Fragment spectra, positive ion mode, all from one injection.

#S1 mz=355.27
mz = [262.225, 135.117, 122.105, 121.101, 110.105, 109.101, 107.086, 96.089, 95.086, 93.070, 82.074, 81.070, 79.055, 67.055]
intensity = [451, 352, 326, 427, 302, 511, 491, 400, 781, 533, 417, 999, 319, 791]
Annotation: Low-mass fragments fit 109.101 C8H13+, 107.086 C8H11+, 95.086 C7H11+, 93.070 C7H9+, 81.070 C6H9+, 79.055 C6H7+. Retention time: 344 s.

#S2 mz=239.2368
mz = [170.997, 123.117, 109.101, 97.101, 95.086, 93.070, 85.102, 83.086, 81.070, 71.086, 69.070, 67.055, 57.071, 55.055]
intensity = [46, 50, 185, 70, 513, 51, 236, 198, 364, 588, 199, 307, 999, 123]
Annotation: Low-mass fragments fit 109.101 C8H13+, 97.101 C7H13+, 95.086 C7H11+, 85.102 C6H13+, 83.086 C6H11+, 81.070 C6H9+, 71.086 C5H11+, 69.070 C5H9+. Retention time: 359 s.

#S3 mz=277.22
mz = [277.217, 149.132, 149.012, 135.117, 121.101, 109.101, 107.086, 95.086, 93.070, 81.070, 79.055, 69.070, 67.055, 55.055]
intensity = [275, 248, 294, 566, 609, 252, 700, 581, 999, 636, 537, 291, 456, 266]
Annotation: Low-mass fragments fit 69.070 C5H9+, 67.055 C5H7+. Retention time: 348 s.

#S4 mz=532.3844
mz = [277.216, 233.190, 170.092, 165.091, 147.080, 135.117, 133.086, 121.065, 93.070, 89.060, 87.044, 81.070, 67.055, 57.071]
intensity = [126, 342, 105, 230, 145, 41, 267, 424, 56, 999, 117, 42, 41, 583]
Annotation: Low-mass fragments fit 170.092 C7H12N3O2+, 121.065 C8H9O+, 93.070 C7H9+, 89.060 C4H9O2+, 87.044 C4H7O2+. Often a marker: 89.060 (polyethylene glycol unit); isomers are possible. Retention time: 361 s.

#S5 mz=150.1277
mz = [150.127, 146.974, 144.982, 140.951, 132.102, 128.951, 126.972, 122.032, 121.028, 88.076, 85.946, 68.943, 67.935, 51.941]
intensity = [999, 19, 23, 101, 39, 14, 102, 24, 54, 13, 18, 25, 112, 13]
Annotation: No confident match or formula. Retention time: 362 s.

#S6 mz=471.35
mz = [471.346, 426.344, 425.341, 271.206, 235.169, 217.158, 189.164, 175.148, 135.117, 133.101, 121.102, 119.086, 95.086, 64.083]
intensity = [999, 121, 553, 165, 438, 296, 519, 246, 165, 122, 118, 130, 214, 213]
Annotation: Low-mass fragments fit 119.086 C9H11+, 95.086 C7H11+. Retention time: 345 s.

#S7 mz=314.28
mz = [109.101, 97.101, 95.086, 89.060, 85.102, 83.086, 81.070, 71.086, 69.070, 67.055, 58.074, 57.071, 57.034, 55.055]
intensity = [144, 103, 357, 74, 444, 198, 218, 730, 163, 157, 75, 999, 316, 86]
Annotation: Low-mass fragments fit 109.101 C8H13+, 97.101 C7H13+, 95.086 C7H11+, 89.060 C4H9O2+, 85.102 C6H13+, 83.086 C6H11+, 81.070 C6H9+, 71.086 C5H11+, 69.070 C5H9+, 67.055 C5H7+. Retention time: 357 s.

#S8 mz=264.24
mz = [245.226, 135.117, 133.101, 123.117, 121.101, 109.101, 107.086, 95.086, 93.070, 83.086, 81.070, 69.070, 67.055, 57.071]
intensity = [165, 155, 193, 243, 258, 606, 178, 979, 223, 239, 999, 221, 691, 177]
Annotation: The ion is C18H31O+. Likely class: Fatty Acyls. What was isolated is the M+1 isotope of that ion. Confidence 0.95. Retention time: 370 s.

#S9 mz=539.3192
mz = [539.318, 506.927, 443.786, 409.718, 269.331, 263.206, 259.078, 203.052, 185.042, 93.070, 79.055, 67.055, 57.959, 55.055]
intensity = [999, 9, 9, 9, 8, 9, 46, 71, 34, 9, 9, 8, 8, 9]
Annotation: Low-mass fragments fit 93.070 C7H9+, 55.055 C4H7+. Retention time: 361 s.

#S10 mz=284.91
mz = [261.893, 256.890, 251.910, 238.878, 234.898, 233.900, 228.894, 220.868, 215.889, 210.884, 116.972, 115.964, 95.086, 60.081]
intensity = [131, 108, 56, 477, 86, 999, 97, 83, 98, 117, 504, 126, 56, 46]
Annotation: Likely inorganic or metal-containing ion. Confidence 0.80. Retention time: 365 s.

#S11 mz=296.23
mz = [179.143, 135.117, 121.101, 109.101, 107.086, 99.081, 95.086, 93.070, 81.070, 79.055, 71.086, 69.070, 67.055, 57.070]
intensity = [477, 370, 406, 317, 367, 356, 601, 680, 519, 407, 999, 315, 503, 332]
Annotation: Tentatively the lipid FA 18:3;O (C18H30O3, [M+H]+). What was isolated is the M+1 isotope of that ion. Confidence 0.52. Retention time: 350 s.

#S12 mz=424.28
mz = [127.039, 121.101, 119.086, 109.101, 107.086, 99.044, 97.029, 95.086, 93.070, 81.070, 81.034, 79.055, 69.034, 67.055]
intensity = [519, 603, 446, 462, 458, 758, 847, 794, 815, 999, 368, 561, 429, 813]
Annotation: Low-mass fragments fit 127.039 C6H7O3+, 119.086 C9H11+, 109.101 C8H13+, 107.086 C8H11+, 99.044 C5H7O2+, 97.029 C5H5O2+, 95.086 C7H11+, 93.070 C7H9+, 81.070 C6H9+, 81.034 C5H5O+, 79.055 C6H7+, 69.034 C4H5O+, 67.055 C5H7+. Retention time: 359 s.

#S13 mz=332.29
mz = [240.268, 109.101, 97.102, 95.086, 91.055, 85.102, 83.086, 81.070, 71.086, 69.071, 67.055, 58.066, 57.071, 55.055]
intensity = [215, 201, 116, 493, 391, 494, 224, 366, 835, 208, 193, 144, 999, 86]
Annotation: Low-mass fragments fit 109.101 C8H13+, 97.102 C7H13+, 95.086 C7H11+, 91.055 C7H7+, 85.102 C6H13+, 83.086 C6H11+, 81.070 C6H9+, 71.086 C5H11+. Often a marker: 91.055 (benzyl or tropylium); isomers are possible. Retention time: 358 s.

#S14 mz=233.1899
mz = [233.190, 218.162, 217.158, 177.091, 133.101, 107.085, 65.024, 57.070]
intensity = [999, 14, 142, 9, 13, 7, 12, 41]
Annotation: Low-mass fragments fit 107.085 C8H11+. Retention time: 354 s.

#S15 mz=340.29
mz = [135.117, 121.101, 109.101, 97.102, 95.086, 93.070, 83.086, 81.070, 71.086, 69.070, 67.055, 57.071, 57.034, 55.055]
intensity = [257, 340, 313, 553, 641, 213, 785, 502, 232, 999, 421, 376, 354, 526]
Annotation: Low-mass fragments fit 109.101 C8H13+, 97.102 C7H13+, 95.086 C7H11+, 93.070 C7H9+, 83.086 C6H11+, 81.070 C6H9+, 71.086 C5H11+, 69.070 C5H9+. Retention time: 368 s.

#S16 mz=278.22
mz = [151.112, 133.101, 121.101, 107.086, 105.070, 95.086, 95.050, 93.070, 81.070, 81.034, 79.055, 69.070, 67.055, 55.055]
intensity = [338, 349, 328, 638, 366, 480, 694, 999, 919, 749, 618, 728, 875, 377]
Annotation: Tentative composition C18H29O2+. What was isolated is the M+1 isotope of that ion. Confidence 0.65. Retention time: 358 s.

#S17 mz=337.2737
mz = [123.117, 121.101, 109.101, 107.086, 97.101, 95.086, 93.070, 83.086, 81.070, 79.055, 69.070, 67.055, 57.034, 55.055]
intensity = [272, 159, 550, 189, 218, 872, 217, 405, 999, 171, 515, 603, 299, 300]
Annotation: Low-mass fragments fit 123.117 C9H15+, 109.101 C8H13+, 107.086 C8H11+, 97.101 C7H13+, 95.086 C7H11+, 93.070 C7H9+, 83.086 C6H11+, 81.070 C6H9+, 79.055 C6H7+, 69.070 C5H9+, 67.055 C5H7+. Retention time: 362 s.

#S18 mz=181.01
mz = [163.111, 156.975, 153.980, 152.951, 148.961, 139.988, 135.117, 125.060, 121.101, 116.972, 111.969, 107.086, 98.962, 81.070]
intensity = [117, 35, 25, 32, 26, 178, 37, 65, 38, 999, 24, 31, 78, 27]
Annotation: Not annotated. Retention time: 365 s.

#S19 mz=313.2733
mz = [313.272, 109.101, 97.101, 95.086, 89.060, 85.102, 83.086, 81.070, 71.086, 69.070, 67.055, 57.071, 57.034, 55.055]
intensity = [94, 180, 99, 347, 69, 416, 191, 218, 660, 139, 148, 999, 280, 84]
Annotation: Low-mass fragments fit 109.101 C8H13+, 97.101 C7H13+, 95.086 C7H11+, 89.060 C4H9O2+, 85.102 C6H13+, 83.086 C6H11+, 81.070 C6H9+, 71.086 C5H11+, 69.070 C5H9+, 67.055 C5H7+. Retention time: 356 s.

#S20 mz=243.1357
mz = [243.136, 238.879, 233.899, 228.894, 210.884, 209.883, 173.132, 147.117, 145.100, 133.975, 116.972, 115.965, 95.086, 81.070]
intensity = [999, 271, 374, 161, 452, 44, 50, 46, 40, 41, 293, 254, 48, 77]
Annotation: Low-mass fragments fit 147.117 C11H15+, 95.086 C7H11+, 81.070 C6H9+. Retention time: 369 s.

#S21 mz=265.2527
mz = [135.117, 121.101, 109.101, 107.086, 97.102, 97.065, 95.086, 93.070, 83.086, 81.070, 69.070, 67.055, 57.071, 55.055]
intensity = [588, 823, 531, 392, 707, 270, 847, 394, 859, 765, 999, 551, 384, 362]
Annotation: Low-mass fragments fit 109.101 C8H13+, 107.086 C8H11+, 97.102 C7H13+, 97.065 C6H9O+, 95.086 C7H11+, 93.070 C7H9+, 83.086 C6H11+, 81.070 C6H9+. Retention time: 367 s.

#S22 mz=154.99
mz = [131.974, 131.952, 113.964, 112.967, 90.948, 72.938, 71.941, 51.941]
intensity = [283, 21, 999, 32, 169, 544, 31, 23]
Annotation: Likely inorganic or metal-containing ion. Confidence 0.80. Retention time: 362 s.

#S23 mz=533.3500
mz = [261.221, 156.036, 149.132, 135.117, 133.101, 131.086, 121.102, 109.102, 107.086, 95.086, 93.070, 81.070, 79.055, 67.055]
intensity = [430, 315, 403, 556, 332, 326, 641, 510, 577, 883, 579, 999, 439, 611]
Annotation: Low-mass fragments fit 149.132 C11H17+, 131.086 C10H11+, 109.102 C8H13+, 107.086 C8H11+, 95.086 C7H11+, 93.070 C7H9+, 81.070 C6H9+, 79.055 C6H7+. Retention time: 343 s.

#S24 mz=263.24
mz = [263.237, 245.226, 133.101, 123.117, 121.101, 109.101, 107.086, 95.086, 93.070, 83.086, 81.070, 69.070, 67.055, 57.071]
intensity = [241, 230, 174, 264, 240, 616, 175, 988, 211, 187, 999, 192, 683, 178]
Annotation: No confident match or formula. Retention time: 369 s.

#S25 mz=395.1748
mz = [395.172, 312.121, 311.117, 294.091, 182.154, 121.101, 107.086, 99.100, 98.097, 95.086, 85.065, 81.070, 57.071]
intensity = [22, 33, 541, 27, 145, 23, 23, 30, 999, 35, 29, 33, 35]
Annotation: Low-mass fragments fit 98.097 C6H12N+. Retention time: 353 s.

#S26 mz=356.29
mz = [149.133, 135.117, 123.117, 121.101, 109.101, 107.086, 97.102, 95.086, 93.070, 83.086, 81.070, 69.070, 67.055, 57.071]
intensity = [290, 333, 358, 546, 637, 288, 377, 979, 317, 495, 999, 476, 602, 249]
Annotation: Low-mass fragments fit 149.133 C11H17+, 123.117 C9H15+, 109.101 C8H13+, 107.086 C8H11+, 97.102 C7H13+, 95.086 C7H11+, 93.070 C7H9+, 83.086 C6H11+, 81.070 C6H9+. Retention time: 370 s.

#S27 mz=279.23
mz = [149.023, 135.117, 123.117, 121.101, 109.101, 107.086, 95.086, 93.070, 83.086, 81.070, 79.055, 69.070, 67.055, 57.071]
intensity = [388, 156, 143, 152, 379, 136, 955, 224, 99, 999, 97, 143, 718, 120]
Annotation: Low-mass fragments fit 123.117 C9H15+, 107.086 C8H11+, 83.086 C6H11+, 79.055 C6H7+, 67.055 C5H7+. Retention time: 360 s.

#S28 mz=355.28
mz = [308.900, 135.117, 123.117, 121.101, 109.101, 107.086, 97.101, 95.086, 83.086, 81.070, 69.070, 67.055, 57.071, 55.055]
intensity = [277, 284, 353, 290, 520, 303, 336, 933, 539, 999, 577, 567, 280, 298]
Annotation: Low-mass fragments fit 123.117 C9H15+, 109.101 C8H13+, 107.086 C8H11+, 97.101 C7H13+, 95.086 C7H11+, 83.086 C6H11+, 81.070 C6H9+, 69.070 C5H9+. Retention time: 361 s.

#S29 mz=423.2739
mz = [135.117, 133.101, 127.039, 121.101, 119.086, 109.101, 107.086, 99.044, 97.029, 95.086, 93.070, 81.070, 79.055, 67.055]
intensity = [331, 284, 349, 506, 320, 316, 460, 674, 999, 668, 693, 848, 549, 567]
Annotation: Low-mass fragments fit 127.039 C6H7O3+, 119.086 C9H11+, 109.101 C8H13+, 107.086 C8H11+, 99.044 C5H7O2+, 97.029 C5H5O2+, 95.086 C7H11+, 93.070 C7H9+, 81.070 C6H9+, 79.055 C6H7+. Retention time: 357 s.

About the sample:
Organism or sample type: Euphorbiaceae
Instrument: Q-Exactive Plus
Preparation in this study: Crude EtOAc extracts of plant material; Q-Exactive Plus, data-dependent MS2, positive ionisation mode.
Material: plant crude extract
Extract: ethyl acetate
Method: Q-Exactive Plus, ddMS2, positive mode
Setting: New Caledonia
Project: New Caledonian Euphorbiaceae part1
